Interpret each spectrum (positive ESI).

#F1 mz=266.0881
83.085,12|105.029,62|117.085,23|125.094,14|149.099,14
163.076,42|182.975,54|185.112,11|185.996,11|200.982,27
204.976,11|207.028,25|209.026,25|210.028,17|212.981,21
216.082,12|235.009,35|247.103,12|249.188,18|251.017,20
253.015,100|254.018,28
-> Fragments with one fitting formula: 83.085 C6H11+. tR 3.4 min.

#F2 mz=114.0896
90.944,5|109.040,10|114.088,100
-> Likely inorganic or metal-containing ion. A better scan would help confirm this. (p = 0.74). tR 1.5 min.

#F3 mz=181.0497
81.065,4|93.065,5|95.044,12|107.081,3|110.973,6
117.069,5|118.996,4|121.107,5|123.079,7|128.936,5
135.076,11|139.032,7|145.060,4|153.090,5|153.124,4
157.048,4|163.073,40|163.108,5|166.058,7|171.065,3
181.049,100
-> Best ion formula, uncertain: C9H9O4+. This ion alone may not settle the call. tR 2.4 min.

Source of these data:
Sample origin: Homo sapiens
MS platform: maXis
Study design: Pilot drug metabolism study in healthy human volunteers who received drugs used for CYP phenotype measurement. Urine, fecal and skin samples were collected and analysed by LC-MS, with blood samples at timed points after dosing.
Material: skin
Clinical group: healthy
Title: DrugMetabolism
